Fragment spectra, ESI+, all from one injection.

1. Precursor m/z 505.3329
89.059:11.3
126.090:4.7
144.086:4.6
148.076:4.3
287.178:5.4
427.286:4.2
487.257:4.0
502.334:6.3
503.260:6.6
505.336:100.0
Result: Precursor loses C6H6 to 427.286. Low-mass fragments fit 89.059 C4H9O2+. Often a marker: 89.059 (polyethylene glycol unit); isomers are possible. Observed at 4.5 min.

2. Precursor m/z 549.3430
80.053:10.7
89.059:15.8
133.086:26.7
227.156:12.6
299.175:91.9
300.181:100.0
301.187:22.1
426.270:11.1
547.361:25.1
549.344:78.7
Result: Low-mass fragments fit 133.086 C6H13O3+, 89.059 C4H9O2+. Often a marker: 133.086 (polyethylene glycol unit), 89.059 (polyethylene glycol unit); isomers are possible. Observed at 4.4 min.

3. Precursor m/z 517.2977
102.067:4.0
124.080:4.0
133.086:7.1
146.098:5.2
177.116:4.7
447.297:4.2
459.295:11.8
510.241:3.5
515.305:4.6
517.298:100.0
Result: Tentative composition C22H41N6O8+. The call may need more than this one scan. Observed at 4.5 min.

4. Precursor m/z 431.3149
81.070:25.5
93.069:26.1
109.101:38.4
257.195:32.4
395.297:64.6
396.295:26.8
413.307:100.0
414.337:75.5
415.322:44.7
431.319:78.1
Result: Low-mass fragments fit 109.101 C8H13+, 81.070 C6H9+. Observed at 4.4 min.

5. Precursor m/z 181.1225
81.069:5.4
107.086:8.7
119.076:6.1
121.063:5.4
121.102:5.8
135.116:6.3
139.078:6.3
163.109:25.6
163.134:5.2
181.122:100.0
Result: C11H17O2+; most likely C11H16O2 as [M+H]+. No structure assigned. Observed at 4.3 min.

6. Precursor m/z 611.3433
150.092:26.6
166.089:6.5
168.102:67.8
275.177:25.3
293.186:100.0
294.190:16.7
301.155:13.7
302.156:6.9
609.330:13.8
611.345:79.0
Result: C33H47N4O7+; most likely C33H46N4O7 as [M+H]+. No structure assigned. Class: Tetrapyrroles and derivatives. A better scan would help confirm this. Observed at 4.4 min.
Peak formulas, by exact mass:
150.092 C9H12NO+
168.102 C9H14NO2+
293.186 C16H25N2O3+
301.155 C17H21N2O3+
611.345 C33H47N4O7+ (precursor)

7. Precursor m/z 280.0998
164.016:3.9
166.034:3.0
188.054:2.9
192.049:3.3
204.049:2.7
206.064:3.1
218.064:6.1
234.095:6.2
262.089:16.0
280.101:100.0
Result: C14H18NO3S+; most likely C14H17NO3S as [M+H]+. No structure assigned. A better scan would help confirm this. Observed at 4.5 min.
Peak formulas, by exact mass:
164.016 C8H6NOS+ (loss of C6H12O2)
218.064 C12H12NOS+ (loss of C2H6O2)
234.095 C13H16NOS+ (loss of CH2O2)
262.089 C14H16NO2S+ (loss of H2O)
280.101 C14H18NO3S+ (precursor)

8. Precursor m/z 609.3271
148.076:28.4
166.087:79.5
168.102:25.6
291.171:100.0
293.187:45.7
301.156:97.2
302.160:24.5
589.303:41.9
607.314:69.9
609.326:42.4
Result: C33H45N4O7+; most likely C33H44N4O7 as [M+H]+. No structure assigned. Class: Tetrapyrroles and derivatives. A better scan would help confirm this. Observed at 4.4 min.
Ranked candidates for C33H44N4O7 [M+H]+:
CCC1=C(C)C(Cc2[nH]c(Cc3[nH]c(CC4NC(=O)C(C)=C4CCO)c(C)c3CCC(=O)O)c(CCC(=O)O)c2C)NC1=O (22%)
CC=C1C(=O)NC(Cc2[nH]c(Cc3[nH]c(=CC4NC(=O)C(C)C4CC)c(=CO)c3CCC(=O)O)c(CCC(=O)O)c2C)C1C (3%)
CCC1C(=O)NC(Cc2[nH]c(Cc3[nH]c(C=C4NC(=O)C(C)C4CC)c(C)c3CCC(=O)O)c(CCC(=O)O)c2C)C1=CO (3%)
not listed (72%)
Peak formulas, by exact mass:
148.076 C9H10NO+
168.102 C9H14NO2+
291.171 C19H21N3+•
293.187 C19H23N3+•
301.156 C20H19N3+•
609.326 C33H45N4O7+ (precursor)

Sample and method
Organism or sample type: Homo sapiens
MS platform: maXis
Preparation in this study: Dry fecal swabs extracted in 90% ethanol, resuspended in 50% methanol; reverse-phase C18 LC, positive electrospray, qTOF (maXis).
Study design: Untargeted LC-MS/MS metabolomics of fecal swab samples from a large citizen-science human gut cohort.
Clinical group: unhealthy (not otherwise specified)
Material: feces
Extract: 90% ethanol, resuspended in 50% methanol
Study: AmericanGut3K dataset
